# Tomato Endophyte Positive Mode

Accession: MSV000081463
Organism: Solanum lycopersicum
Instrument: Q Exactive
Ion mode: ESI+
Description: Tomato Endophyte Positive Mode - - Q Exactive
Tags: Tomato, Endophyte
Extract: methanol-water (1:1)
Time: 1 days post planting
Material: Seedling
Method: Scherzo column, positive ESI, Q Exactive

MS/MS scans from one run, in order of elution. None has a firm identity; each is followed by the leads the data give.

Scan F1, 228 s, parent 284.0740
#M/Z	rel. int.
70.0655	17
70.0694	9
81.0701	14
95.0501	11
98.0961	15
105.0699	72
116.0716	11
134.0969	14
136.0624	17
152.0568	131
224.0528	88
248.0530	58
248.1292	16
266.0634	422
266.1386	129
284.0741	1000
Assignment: Tentative composition C10H15NNaO7+.
Annotated peaks: 284.0741 = precursor; 266.0634 = C10H13NNaO6+; 224.0528 = C8H11NNaO5+; 105.0699 = C8H9+; 70.0655 = C4H8N+

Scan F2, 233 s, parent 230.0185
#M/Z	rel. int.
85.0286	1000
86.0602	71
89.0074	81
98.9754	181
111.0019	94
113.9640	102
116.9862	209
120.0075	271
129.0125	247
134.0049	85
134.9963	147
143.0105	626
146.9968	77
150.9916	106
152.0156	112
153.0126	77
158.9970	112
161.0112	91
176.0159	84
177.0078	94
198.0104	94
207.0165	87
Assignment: No formula scored well. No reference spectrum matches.

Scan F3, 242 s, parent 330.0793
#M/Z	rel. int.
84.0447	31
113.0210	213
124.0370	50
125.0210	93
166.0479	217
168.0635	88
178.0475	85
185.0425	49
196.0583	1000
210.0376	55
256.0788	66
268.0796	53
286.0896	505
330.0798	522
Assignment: Precursor loses CO2 to 286.0896. Tentative formulas, best first: C11H17NNaO9+ (96% of fragment height). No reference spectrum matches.

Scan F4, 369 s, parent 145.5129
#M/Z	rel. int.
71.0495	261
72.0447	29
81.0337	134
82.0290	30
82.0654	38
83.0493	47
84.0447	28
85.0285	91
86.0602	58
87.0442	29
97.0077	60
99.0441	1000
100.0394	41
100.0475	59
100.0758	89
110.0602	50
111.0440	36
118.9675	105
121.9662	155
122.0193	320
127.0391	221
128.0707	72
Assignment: No formula scored well. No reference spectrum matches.

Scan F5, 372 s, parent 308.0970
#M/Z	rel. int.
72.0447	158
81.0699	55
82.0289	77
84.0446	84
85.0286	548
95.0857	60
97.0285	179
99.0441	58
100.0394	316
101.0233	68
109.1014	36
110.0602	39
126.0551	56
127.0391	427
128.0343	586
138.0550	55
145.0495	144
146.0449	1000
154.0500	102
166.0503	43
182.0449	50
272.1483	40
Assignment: Likely formula C11H17NO9 ([M+H]+, ion C11H18NO9+).
Annotated peaks: 182.0449 = C8H8NO4+; 166.0503 = C8H8NO3+; 154.0500 = C7H8NO3+; 146.0449 = C5H8NO4+; 145.0495 = C6H9O4+; 138.0550 = C7H8NO2+; 128.0343 = C5H6NO3+; 127.0391 = C6H7O3+; 126.0551 = C6H8NO2+; 101.0233 = C4H5O3+; 100.0394 = C4H6NO2+; 99.0441 = C5H7O2+; 97.0285 = C5H5O2+; 95.0857 = C7H11+; 85.0286 = C4H5O2+; 84.0446 = C4H6NO+; 82.0289 = C4H4NO+; 81.0699 = C6H9+; 72.0447 = C3H6NO+

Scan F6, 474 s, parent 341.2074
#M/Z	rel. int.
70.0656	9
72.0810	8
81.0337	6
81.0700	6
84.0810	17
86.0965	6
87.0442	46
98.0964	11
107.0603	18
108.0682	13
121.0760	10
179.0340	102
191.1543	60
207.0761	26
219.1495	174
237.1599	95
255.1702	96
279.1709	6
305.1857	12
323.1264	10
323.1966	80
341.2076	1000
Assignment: Likely formula C17H28N2O5 ([M+H]+, ion C17H29N2O5+).
Annotated peaks: 341.2076 = precursor; 323.1966 = C17H27N2O4+; 305.1857 = C17H25N2O3+; 255.1702 = C13H23N2O3+; 237.1599 = C13H21N2O2+; 219.1495 = C13H19N2O+; 191.1543 = C12H19N2+; 179.0340 = C9H7O4+; 121.0760 = C7H9N2+; 107.0603 = C6H7N2+; 98.0964 = C6H12N+; 87.0442 = C4H7O2+; 84.0810 = C5H10N+; 72.0810 = C4H10N+; 70.0656 = C4H8N+
Ranked candidates for C17H28N2O5 [M+H]+: CCNCC(O)COc1ccc(NC(=O)CC(C)O)cc1C(C)O (in silico) (0.11); something else (0.89)

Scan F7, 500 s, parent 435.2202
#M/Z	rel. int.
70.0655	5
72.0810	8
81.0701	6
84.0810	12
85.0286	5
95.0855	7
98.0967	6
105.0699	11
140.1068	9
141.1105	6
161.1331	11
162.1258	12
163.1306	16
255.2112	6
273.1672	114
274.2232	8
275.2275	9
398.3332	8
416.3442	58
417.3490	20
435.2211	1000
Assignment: Precursor loses C6H10O5 to 273.1672. Small ions: 161.1331 C12H17+, 105.0699 C8H9+, 98.0967 C6H12N+, 95.0855 C7H11+, 84.0810 C5H10N+, 81.0701 C6H9+, 72.0810 C4H10N+. No formula scored well. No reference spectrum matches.

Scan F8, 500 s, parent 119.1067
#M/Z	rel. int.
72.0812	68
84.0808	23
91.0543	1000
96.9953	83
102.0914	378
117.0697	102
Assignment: Tentative composition C6H15O2+. Much of the strong signal is not assigned to this ion.

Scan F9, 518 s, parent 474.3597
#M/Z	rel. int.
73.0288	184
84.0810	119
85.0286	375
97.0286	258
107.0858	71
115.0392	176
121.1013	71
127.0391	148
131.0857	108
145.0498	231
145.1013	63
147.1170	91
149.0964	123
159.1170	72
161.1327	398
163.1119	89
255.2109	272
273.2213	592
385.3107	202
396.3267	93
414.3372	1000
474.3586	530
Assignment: Precursor loses C2H4O2 to 414.3372. Tentative formulas, best first: C29H48NO4+ (100% of fragment height). Assuming C29H48NO4+: fragment formulas: 414.3372 C27H44NO2+, 396.3267 C27H42NO+, 385.3107 C26H41O2+, 273.2213 C19H29O+, 255.2109 C19H27+, 163.1119 C11H15O+, 161.1327 C12H17+, 159.1170 C12H15+, 149.0964 C10H13O+, 147.1170 C11H15+, 145.1013 C11H13+, 145.0498 C6H9O4+, 131.0857 C10H11+, 127.0391 C6H7O3+, 121.1013 C9H13+, 115.0392 C5H7O3+, 107.0858 C8H11+, 97.0286 C5H5O2+, 85.0286 C4H5O2+, 84.0810 C5H10N+, 73.0288 C3H5O2+. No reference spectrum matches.

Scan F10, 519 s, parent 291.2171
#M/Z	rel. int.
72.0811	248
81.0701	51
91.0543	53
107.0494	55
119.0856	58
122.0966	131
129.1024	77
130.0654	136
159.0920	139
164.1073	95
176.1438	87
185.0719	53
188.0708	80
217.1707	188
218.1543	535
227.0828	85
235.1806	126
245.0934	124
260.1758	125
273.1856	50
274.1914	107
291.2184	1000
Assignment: Precursor loses NH3 to 274.1914, CH5N to 260.1758. Tentative formulas, best first: C16H27N4O+ (83% of fragment height). The first would be C16H26N4O as [M+H]+. Assuming C16H27N4O+: assigned ions: 274.1914 C16H24N3O+, 260.1758 C15H22N3O+, 235.1806 C14H23N2O+, 218.1543 C14H20NO+, 217.1707 C14H21N2+, 176.1438 C12H18N+, 164.1073 C10H14NO+, 159.0920 C10H11N2+, 130.0654 C9H8N+, 129.1024 C6H13N2O+, 122.0966 C8H12N+, 119.0856 C9H11+, 107.0494 C7H7O+, 91.0543 C7H7+, 81.0701 C6H9+, 72.0811 C4H10N+. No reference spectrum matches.

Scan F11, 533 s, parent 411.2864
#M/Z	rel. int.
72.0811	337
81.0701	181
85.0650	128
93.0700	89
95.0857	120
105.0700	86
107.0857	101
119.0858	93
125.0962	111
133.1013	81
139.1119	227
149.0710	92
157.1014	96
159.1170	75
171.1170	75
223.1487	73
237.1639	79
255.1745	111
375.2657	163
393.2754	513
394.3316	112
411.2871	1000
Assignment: Tentative composition C22H39N2O5+. A better scan would help confirm this.
Annotated peaks: 411.2871 = precursor; 393.2754 = C22H37N2O4+; 375.2657 = C22H35N2O3+; 223.1487 = C17H19+; 171.1170 = C13H15+; 159.1170 = C12H15+; 157.1014 = C12H13+; 149.0710 = C8H9N2O+; 139.1119 = C9H15O+; 133.1013 = C10H13+; 125.0962 = C8H13O+; 119.0858 = C9H11+; 107.0857 = C8H11+; 105.0700 = C8H9+; 95.0857 = C7H11+; 93.0700 = C7H9+; 85.0650 = C5H9O+; 81.0701 = C6H9+; 72.0811 = C4H10N+

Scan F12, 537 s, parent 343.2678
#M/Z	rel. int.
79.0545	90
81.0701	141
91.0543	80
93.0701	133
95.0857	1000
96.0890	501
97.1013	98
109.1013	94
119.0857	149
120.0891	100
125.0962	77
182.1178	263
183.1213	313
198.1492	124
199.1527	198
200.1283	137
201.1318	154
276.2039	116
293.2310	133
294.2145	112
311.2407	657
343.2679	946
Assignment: Tentative composition C19H36NO4+. What was isolated is the M+1 isotope of that ion.

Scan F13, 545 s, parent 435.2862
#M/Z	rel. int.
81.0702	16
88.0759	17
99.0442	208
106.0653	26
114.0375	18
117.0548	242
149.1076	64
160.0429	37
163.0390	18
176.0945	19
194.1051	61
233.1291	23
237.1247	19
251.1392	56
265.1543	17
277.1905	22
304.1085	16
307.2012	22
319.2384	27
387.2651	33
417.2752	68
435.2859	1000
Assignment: Tentative composition C24H39N2O5+.
Annotated peaks: 435.2859 = precursor; 417.2752 = C24H37N2O4+; 387.2651 = C23H35N2O3+; 319.2384 = C19H31N2O2+; 307.2012 = C17H27N2O3+; 277.1905 = C16H25N2O2+; 265.1543 = C14H21N2O3+; 251.1392 = C13H19N2O3+; 237.1247 = C12H17N2O3+; 233.1291 = C13H17N2O2+; 194.1051 = C10H14N2O2+•; 163.0390 = C9H7O3+; 149.1076 = C9H13N2+; 117.0548 = C5H9O3+; 106.0653 = C7H8N+; 99.0442 = C5H7O2+; 88.0759 = C4H10NO+; 81.0702 = C6H9+
Ranked candidates for C24H38N2O5 [M+H]+: CCCCCCCc1oc2nc(=O)n(C3CC(O)C(CO)O3)cc2c1CCCCCC (0.13); something else (0.87)

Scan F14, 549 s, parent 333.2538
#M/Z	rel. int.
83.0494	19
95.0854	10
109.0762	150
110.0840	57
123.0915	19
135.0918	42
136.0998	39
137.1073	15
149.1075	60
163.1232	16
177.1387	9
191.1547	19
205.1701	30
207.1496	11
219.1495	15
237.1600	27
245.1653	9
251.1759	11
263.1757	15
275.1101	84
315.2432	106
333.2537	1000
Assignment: Likely formula C20H32N2O2 ([M+H]+, ion C20H33N2O2+).
Annotated peaks: 333.2537 = precursor; 315.2432 = C20H31N2O+; 263.1757 = C15H23N2O2+; 251.1759 = C14H23N2O2+; 245.1653 = C15H21N2O+; 237.1600 = C13H21N2O2+; 219.1495 = C13H19N2O+; 207.1496 = C12H19N2O+; 205.1701 = C13H21N2+; 191.1547 = C12H19N2+; 177.1387 = C11H17N2+; 163.1232 = C10H15N2+; 149.1075 = C9H13N2+; 137.1073 = C8H13N2+; 136.0998 = C8H12N2+•; 135.0918 = C8H11N2+; 123.0915 = C7H11N2+; 109.0762 = C6H9N2+; 95.0854 = C7H11+; 83.0494 = C5H7O+

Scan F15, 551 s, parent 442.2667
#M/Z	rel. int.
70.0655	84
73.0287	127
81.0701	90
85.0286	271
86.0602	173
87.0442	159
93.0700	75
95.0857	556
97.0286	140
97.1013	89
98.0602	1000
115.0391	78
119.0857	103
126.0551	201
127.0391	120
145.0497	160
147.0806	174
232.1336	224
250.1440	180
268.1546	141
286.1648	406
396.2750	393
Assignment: Tentative composition C19H40NO10+. A better scan would help confirm this.
Annotated peaks: 232.1336 = C14H18NO2+; 147.0806 = C10H11O+; 145.0497 = C6H9O4+; 127.0391 = C6H7O3+; 119.0857 = C9H11+; 115.0391 = C5H7O3+; 97.1013 = C7H13+; 97.0286 = C5H5O2+; 95.0857 = C7H11+; 93.0700 = C7H9+; 87.0442 = C4H7O2+; 85.0286 = C4H5O2+; 81.0701 = C6H9+; 73.0287 = C3H5O2+

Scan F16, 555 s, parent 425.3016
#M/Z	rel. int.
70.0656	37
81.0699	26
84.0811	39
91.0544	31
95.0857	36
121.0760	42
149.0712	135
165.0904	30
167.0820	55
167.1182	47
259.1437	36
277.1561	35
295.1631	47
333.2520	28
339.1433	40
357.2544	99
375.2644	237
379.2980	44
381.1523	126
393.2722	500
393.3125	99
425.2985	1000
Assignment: Small ions: 167.1182 C9H15N2O+, 121.0760 C7H9N2+, 95.0857 C7H11+, 91.0544 C7H7+, 84.0811 C5H10N+, 81.0699 C6H9+, 70.0656 C4H8N+. No formula scored well. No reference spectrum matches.

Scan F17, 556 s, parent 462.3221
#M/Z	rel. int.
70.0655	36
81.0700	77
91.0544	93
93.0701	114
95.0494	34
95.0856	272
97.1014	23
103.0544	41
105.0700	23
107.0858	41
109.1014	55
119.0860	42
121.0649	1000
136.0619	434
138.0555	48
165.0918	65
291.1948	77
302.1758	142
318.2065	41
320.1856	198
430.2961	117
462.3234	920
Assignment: Tentative composition C27H44NO5+.
Annotated peaks: 462.3234 = precursor; 430.2961 = C26H40NO4+; 320.1856 = C18H26NO4+; 318.2065 = C19H28NO3+; 302.1758 = C18H24NO3+; 291.1948 = C18H27O3+; 165.0918 = C10H13O2+; 138.0555 = C7H8NO2+; 121.0649 = C8H9O+; 119.0860 = C9H11+; 109.1014 = C8H13+; 107.0858 = C8H11+; 103.0544 = C8H7+; 95.0856 = C7H11+; 93.0701 = C7H9+; 91.0544 = C7H7+; 81.0700 = C6H9+

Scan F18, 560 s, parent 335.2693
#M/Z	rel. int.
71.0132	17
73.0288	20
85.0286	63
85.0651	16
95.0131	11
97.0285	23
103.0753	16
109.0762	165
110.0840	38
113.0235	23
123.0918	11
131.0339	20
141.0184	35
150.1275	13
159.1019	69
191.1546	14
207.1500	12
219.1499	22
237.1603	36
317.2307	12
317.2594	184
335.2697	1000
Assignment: Likely formula C20H34N2O2 ([M+H]+, ion C20H35N2O2+).
Annotated peaks: 335.2697 = precursor; 317.2594 = C20H33N2O+; 237.1603 = C13H21N2O2+; 219.1499 = C13H19N2O+; 207.1500 = C12H19N2O+; 191.1546 = C12H19N2+; 150.1275 = C10H16N+; 123.0918 = C7H11N2+; 109.0762 = C6H9N2+; 103.0753 = C5H11O2+; 97.0285 = C5H5O2+; 95.0131 = C5H3O2+; 85.0651 = C5H9O+; 85.0286 = C4H5O2+; 73.0288 = C3H5O2+; 71.0132 = C3H3O2+

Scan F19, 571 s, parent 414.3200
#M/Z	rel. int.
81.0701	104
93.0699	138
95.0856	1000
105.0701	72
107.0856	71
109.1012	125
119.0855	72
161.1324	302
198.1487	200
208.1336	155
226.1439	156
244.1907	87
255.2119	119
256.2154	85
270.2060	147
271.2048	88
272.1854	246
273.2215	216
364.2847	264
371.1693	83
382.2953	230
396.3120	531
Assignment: Precursor loses CH4O to 382.2953. Tentative formulas, best first: C23H44NO5+ (81% of fragment height). The first would be C23H43NO5 as [M+H]+. Assuming C23H44NO5+: peaks explained: 396.3120 C23H42NO4+, 382.2953 C22H40NO4+, 364.2847 C22H38NO3+, 272.1854 C14H26NO4+, 270.2060 C15H28NO3+, 244.1907 C13H26NO3+, 226.1439 C12H20NO3+, 208.1336 C12H18NO2+, 198.1487 C11H20NO2+, 161.1324 C12H17+, 119.0855 C9H11+, 109.1012 C8H13+, 107.0856 C8H11+, 105.0701 C8H9+, 95.0856 C7H11+, 93.0699 C7H9+, 81.0701 C6H9+. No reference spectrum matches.

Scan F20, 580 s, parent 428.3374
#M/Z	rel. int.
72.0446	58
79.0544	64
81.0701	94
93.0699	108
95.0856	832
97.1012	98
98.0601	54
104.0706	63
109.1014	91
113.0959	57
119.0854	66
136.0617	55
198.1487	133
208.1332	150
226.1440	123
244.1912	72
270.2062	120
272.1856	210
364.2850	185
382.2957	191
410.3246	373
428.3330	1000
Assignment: Precursor loses C2H6O to 382.2957. Small ions: 119.0854 C9H11+, 109.1014 C8H13+, 104.0706 C4H10NO2+, 98.0601 C5H8NO+, 97.1012 C7H13+, 95.0856 C7H11+, 93.0699 C7H9+, 81.0701 C6H9+, 79.0544 C6H7+, 72.0446 C3H6NO+. No formula scored well. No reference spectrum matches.

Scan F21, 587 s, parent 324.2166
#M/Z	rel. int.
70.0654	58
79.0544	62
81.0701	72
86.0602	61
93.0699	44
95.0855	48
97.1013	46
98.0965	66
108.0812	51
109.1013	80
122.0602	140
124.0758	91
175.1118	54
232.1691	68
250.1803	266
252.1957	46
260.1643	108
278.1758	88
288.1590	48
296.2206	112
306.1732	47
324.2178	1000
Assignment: Tentative composition C18H30NO4+.
Annotated peaks: 324.2178 = precursor; 278.1758 = C16H24NO3+; 260.1643 = C16H22NO2+; 252.1957 = C15H26NO2+; 250.1803 = C15H24NO2+; 232.1691 = C15H22NO+; 175.1118 = C12H15O+; 124.0758 = C7H10NO+; 122.0602 = C7H8NO+; 109.1013 = C8H13+; 108.0812 = C7H10N+; 98.0965 = C6H12N+; 97.1013 = C7H13+; 95.0855 = C7H11+; 93.0699 = C7H9+; 86.0602 = C4H8NO+; 81.0701 = C6H9+; 79.0544 = C6H7+; 70.0654 = C4H8N+

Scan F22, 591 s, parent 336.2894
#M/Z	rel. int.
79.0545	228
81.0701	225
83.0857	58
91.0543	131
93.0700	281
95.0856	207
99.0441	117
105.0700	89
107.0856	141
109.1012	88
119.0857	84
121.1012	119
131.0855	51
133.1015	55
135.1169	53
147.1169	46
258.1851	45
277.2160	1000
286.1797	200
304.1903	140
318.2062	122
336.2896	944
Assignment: Likely formula C21H38NO2 ([M]+, ion C21H38NO2+). Class: Organonitrogen compounds.
Annotated peaks: 336.2896 = precursor; 277.2160 = C18H29O2+; 147.1169 = C11H15+; 135.1169 = C10H15+; 133.1015 = C10H13+; 131.0855 = C10H11+; 121.1012 = C9H13+; 119.0857 = C9H11+; 109.1012 = C8H13+; 107.0856 = C8H11+; 105.0700 = C8H9+; 99.0441 = C5H7O2+; 95.0856 = C7H11+; 93.0700 = C7H9+; 91.0543 = C7H7+; 83.0857 = C6H11+; 81.0701 = C6H9+; 79.0545 = C6H7+
